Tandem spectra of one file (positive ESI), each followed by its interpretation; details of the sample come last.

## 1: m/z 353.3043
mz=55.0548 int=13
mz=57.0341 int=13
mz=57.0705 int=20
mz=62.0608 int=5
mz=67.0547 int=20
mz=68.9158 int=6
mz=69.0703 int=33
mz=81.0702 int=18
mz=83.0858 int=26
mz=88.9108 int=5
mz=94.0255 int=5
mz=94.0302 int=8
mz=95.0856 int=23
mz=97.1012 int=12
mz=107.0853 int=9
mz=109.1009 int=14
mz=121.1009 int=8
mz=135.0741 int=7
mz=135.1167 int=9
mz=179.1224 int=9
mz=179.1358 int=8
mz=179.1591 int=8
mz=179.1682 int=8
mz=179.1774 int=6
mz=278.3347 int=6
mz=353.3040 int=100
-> Probably MG 19:1, C22H42O4, as [M+H-H2O]+. Estimated probability 0.80. It comes off at 1036 s.
Fragment ions: 353.3040 precursor; 135.1167 C10H15+; 121.1009 C9H13+; 109.1009 C8H13+; 107.0853 C8H11+; 97.1012 C7H13+; 95.0856 C7H11+; 83.0858 C6H11+; 81.0702 C6H9+; 69.0703 C5H9+; 67.0547 C5H7+; 57.0705 C4H9+; 57.0341 C3H5O+; 55.0548 C4H7+

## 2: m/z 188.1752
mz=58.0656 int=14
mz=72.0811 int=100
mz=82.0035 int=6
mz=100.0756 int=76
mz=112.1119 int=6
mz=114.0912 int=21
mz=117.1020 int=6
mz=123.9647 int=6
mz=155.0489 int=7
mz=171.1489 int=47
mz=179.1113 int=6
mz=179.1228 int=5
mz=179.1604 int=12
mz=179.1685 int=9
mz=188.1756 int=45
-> Likely N8-Acetylspermidine, CC(=O)NCCCCNCCCN or a close isomer (C9H21N3O, [M+H]+). Class: Carboximidic acids and derivatives. Estimated probability 0.72. It comes off at 1047 s.
Fragment ions: 188.1756 precursor; 171.1489 C9H19N2O+ (NH3 lost); 117.1020 C5H13N2O+ (C4H9N lost); 114.0912 C6H12NO+ (C3H10N2 lost); 112.1119 C7H14N+ (C2H8N2O lost); 100.0756 C5H10NO+ (C4H12N2 lost); 72.0811 C4H10N+; 58.0656 C3H8N+
Structure candidates for C9H21N3O [M+H]+, most likely first: N1-Acetylspermidine, CC(=O)NCCCNCCCCN (0.30); N8-Acetylspermidine, CC(=O)NCCCCNCCCN (0.06); not listed (0.64)

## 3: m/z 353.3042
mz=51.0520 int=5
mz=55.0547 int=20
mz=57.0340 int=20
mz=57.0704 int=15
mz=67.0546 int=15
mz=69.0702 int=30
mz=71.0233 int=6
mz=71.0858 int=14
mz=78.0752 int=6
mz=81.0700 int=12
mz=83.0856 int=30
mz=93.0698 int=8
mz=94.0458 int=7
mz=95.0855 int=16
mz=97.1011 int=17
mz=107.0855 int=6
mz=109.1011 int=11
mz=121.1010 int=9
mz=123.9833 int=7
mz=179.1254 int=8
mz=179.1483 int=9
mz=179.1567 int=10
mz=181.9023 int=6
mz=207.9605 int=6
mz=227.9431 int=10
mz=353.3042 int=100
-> A weak lead: MG 19:1, C22H42O4, [M+H-H2O]+. Estimated probability 0.65. It comes off at 1033 s.
Fragment ions: 353.3042 precursor; 121.1010 C9H13+; 109.1011 C8H13+; 107.0855 C8H11+; 97.1011 C7H13+; 95.0855 C7H11+; 93.0698 C7H9+; 83.0856 C6H11+; 81.0700 C6H9+; 71.0858 C5H11+; 69.0702 C5H9+; 67.0546 C5H7+; 57.0704 C4H9+; 57.0340 C3H5O+; 55.0547 C4H7+

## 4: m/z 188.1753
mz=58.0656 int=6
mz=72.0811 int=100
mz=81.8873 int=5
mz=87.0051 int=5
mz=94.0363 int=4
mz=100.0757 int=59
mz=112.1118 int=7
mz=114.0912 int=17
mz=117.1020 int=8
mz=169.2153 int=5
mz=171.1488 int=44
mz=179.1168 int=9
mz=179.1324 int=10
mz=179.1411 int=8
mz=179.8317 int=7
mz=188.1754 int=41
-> Likely N8-Acetylspermidine, CC(=O)NCCCCNCCCN or a close isomer (C9H21N3O, [M+H]+). Class: Carboximidic acids and derivatives. Estimated probability 0.71. It comes off at 1036 s.
Fragment ions: 188.1754 precursor; 171.1488 C9H19N2O+ (NH3 lost); 117.1020 C5H13N2O+ (C4H9N lost); 114.0912 C6H12NO+ (C3H10N2 lost); 112.1118 C7H14N+ (C2H8N2O lost); 100.0757 C5H10NO+ (C4H12N2 lost); 72.0811 C4H10N+; 58.0656 C3H8N+
Structure candidates for C9H21N3O [M+H]+, most likely first: N1-Acetylspermidine, CC(=O)NCCCNCCCCN (0.30); N8-Acetylspermidine, CC(=O)NCCCCNCCCN (0.06); not listed (0.64)

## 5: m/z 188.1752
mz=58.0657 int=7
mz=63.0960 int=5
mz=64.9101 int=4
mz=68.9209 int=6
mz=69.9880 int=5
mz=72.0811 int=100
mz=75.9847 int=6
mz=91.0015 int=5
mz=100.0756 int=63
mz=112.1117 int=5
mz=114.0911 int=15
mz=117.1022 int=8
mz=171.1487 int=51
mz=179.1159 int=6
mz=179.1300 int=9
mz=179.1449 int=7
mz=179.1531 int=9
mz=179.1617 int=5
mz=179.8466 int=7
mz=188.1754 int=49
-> [M+H]+ of C9H21N3O; best candidate, uncertain: N1-Acetylspermidine, CC(=O)NCCCNCCCCN. Class: Carboximidic acids and derivatives. Estimated probability 0.51. It comes off at 1030 s.
Fragment ions: 188.1754 precursor; 171.1487 C9H19N2O+ (NH3 lost); 117.1022 C5H13N2O+ (C4H9N lost); 114.0911 C6H12NO+ (C3H10N2 lost); 112.1117 C7H14N+ (C2H8N2O lost); 100.0756 C5H10NO+ (C4H12N2 lost); 72.0811 C4H10N+; 58.0657 C3H8N+
Structure candidates for C9H21N3O [M+H]+, most likely first: N1-Acetylspermidine, CC(=O)NCCCNCCCCN (0.51); not listed (0.49)

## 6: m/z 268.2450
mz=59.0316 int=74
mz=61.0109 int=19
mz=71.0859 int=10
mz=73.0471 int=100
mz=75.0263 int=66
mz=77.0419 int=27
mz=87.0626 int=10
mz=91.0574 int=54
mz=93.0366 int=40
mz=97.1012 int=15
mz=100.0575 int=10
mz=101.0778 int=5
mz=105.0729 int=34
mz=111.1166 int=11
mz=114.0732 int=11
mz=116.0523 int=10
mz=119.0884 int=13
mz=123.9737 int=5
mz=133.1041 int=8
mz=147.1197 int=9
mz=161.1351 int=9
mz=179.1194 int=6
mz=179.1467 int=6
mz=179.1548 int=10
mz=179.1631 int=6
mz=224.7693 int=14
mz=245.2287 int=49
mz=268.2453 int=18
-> No confident formula. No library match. It comes off at 1034 s.

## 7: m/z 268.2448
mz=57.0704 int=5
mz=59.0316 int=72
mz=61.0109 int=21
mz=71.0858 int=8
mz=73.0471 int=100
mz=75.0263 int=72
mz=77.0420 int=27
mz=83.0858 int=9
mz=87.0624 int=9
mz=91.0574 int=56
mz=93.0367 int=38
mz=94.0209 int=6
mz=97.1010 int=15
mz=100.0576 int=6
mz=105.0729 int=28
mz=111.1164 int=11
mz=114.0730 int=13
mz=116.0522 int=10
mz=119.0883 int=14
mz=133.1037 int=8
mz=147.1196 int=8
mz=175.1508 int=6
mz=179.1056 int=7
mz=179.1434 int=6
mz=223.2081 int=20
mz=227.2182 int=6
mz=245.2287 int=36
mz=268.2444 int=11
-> No confident formula. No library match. It comes off at 1045 s.

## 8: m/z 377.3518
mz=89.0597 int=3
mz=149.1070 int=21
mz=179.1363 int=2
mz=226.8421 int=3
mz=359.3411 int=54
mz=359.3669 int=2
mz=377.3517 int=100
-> Likely formula C24H44N2O ([M+H]+, ion C24H45N2O+). Estimated probability 0.82. It comes off at 1025 s.
Fragment ions: 377.3517 precursor; 359.3411 C24H43N2+ (H2O lost); 149.1070 C9H13N2+

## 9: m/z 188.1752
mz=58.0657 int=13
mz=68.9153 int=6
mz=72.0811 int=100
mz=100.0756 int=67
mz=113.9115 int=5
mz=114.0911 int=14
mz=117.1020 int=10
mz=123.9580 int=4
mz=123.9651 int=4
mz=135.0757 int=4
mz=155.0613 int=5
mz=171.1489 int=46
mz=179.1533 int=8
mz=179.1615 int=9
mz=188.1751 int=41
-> Likely N8-Acetylspermidine, CC(=O)NCCCCNCCCN or a close isomer (C9H21N3O, [M+H]+). Class: Carboximidic acids and derivatives. Estimated probability 0.72. It comes off at 1024 s.
Fragment ions: 188.1751 precursor; 171.1489 C9H19N2O+ (NH3 lost); 117.1020 C5H13N2O+ (C4H9N lost); 114.0911 C6H12NO+ (C3H10N2 lost); 100.0756 C5H10NO+ (C4H12N2 lost); 72.0811 C4H10N+; 58.0657 C3H8N+
Structure candidates for C9H21N3O [M+H]+, most likely first: N1-Acetylspermidine, CC(=O)NCCCNCCCCN (0.30); N8-Acetylspermidine, CC(=O)NCCCCNCCCN (0.06); not listed (0.64)

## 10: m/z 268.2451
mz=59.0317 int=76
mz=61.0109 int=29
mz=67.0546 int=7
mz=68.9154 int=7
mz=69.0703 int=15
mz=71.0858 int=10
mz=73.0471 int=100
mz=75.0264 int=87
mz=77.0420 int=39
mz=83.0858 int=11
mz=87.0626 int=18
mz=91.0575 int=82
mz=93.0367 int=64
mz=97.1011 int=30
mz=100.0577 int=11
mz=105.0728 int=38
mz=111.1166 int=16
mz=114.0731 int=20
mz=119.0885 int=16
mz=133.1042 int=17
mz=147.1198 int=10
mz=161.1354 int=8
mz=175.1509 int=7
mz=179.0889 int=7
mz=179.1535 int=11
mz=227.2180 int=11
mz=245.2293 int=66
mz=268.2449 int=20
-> No confident formula. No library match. It comes off at 1041 s.

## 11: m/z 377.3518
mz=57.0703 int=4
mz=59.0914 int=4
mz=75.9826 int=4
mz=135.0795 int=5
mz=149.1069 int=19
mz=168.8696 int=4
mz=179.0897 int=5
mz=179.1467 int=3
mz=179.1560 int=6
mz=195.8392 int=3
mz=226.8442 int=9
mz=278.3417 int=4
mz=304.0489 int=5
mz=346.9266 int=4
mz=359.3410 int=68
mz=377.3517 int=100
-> Ion formula probably C24H45N2O+. This scan alone may not settle the call. Estimated probability 0.72. It comes off at 1029 s.
Fragment ions: 377.3517 precursor; 359.3410 C24H43N2+ (H2O lost); 149.1069 C9H13N2+; 135.0795 C9H11O+; 57.0703 C4H9+

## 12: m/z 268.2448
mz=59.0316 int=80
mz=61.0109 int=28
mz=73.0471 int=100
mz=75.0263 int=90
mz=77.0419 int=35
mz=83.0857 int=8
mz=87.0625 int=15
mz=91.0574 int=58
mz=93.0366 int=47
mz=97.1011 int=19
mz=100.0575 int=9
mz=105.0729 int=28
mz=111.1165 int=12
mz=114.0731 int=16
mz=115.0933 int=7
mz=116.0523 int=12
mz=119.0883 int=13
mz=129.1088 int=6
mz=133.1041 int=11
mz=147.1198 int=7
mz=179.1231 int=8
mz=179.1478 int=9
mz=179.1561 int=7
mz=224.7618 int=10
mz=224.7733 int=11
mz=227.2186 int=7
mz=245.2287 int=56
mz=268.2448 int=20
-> No confident formula. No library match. It comes off at 1032 s.

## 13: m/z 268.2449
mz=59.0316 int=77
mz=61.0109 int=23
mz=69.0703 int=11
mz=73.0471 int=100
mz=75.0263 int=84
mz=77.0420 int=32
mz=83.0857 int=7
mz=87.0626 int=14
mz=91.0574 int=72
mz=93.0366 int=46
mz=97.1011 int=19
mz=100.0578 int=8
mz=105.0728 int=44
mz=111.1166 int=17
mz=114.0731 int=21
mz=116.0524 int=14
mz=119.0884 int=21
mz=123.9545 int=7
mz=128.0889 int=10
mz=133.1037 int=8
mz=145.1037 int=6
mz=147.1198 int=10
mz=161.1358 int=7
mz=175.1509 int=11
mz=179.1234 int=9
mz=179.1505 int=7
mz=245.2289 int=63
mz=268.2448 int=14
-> No confident formula. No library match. It comes off at 1043 s.

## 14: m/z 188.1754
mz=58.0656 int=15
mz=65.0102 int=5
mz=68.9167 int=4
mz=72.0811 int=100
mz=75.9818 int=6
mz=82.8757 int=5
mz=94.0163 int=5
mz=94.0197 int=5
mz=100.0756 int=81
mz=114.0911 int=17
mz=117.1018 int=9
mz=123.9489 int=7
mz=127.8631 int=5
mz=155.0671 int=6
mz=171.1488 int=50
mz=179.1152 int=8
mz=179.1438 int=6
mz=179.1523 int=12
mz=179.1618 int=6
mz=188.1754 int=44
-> [M+H]+ of C9H21N3O; best candidate, uncertain: N1-Acetylspermidine, CC(=O)NCCCNCCCCN. Class: Carboximidic acids and derivatives. Estimated probability 0.51. It comes off at 1041 s.
Fragment ions: 188.1754 precursor; 171.1488 C9H19N2O+ (NH3 lost); 117.1018 C5H13N2O+ (C4H9N lost); 114.0911 C6H12NO+ (C3H10N2 lost); 100.0756 C5H10NO+ (C4H12N2 lost); 72.0811 C4H10N+; 58.0656 C3H8N+
Structure candidates for C9H21N3O [M+H]+, most likely first: N1-Acetylspermidine, CC(=O)NCCCNCCCCN (0.51); not listed (0.49)

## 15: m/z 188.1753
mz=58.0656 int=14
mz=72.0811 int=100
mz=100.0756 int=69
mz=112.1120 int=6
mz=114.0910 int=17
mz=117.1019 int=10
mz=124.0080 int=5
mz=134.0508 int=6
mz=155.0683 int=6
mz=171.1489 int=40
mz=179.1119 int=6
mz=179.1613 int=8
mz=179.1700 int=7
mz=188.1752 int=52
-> Likely N8-Acetylspermidine, CC(=O)NCCCCNCCCN or a close isomer (C9H21N3O, [M+H]+). Class: Carboximidic acids and derivatives. Estimated probability 0.71. It comes off at 1027 s.
Fragment ions: 188.1752 precursor; 171.1489 C9H19N2O+ (NH3 lost); 117.1019 C5H13N2O+ (C4H9N lost); 114.0910 C6H12NO+ (C3H10N2 lost); 112.1120 C7H14N+ (C2H8N2O lost); 100.0756 C5H10NO+ (C4H12N2 lost); 72.0811 C4H10N+; 58.0656 C3H8N+
Structure candidates for C9H21N3O [M+H]+, most likely first: N1-Acetylspermidine, CC(=O)NCCCNCCCCN (0.30); N8-Acetylspermidine, CC(=O)NCCCCNCCCN (0.06); not listed (0.64)

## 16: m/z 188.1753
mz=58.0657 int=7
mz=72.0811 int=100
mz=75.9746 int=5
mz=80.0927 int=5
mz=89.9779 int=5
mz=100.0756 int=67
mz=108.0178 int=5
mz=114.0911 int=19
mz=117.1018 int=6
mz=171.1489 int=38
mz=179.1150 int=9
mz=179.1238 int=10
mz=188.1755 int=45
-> Likely N8-Acetylspermidine, CC(=O)NCCCCNCCCN or a close isomer (C9H21N3O, [M+H]+). Class: Carboximidic acids and derivatives. Estimated probability 0.71. It comes off at 1043 s.
Fragment ions: 188.1755 precursor; 171.1489 C9H19N2O+ (NH3 lost); 117.1018 C5H13N2O+ (C4H9N lost); 114.0911 C6H12NO+ (C3H10N2 lost); 100.0756 C5H10NO+ (C4H12N2 lost); 72.0811 C4H10N+; 58.0657 C3H8N+
Structure candidates for C9H21N3O [M+H]+, most likely first: N1-Acetylspermidine, CC(=O)NCCCNCCCCN (0.30); N8-Acetylspermidine, CC(=O)NCCCCNCCCN (0.06); not listed (0.64)

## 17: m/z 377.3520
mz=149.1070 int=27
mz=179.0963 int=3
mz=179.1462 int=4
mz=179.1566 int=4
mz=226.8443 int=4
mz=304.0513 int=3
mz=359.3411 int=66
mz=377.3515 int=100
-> Ion formula probably C24H45N2O+. This scan alone may not settle the call. Estimated probability 0.72. It comes off at 1027 s.
Fragment ions: 377.3515 precursor; 359.3411 C24H43N2+ (H2O lost); 149.1070 C9H13N2+

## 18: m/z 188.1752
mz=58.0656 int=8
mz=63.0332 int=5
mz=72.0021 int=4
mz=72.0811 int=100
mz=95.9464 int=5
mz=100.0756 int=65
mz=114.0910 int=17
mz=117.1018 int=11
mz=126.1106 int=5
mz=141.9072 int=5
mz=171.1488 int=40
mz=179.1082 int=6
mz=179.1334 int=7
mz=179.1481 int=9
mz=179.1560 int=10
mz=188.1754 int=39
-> [M+H]+ of C9H21N3O; best candidate, uncertain: N1-Acetylspermidine, CC(=O)NCCCNCCCCN. Class: Carboximidic acids and derivatives. Estimated probability 0.52. It comes off at 1039 s.
Fragment ions: 188.1754 precursor; 171.1488 C9H19N2O+ (NH3 lost); 117.1018 C5H13N2O+ (C4H9N lost); 114.0910 C6H12NO+ (C3H10N2 lost); 100.0756 C5H10NO+ (C4H12N2 lost); 72.0811 C4H10N+; 58.0656 C3H8N+
Structure candidates for C9H21N3O [M+H]+, most likely first: N1-Acetylspermidine, CC(=O)NCCCNCCCCN (0.52); not listed (0.48)

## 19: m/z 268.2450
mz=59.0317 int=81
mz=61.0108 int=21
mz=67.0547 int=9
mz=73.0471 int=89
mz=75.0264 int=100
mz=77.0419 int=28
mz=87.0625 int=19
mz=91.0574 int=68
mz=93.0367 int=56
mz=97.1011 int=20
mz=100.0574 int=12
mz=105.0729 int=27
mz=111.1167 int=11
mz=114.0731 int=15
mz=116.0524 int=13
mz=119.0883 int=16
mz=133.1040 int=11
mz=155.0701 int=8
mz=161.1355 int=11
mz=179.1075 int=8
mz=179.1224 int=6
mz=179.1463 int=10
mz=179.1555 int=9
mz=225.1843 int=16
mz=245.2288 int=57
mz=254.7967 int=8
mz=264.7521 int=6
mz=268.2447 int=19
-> No confident formula. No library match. It comes off at 1027 s.

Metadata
Run type: pooled QC
Method: positive ionization, MS/MS, C18 HPLC-HRMS
Title: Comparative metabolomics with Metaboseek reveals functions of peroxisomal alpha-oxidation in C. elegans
Tags: metabolomics, C. elegans, alpha-oxidation, beta-oxidation, peroxisome, comparative
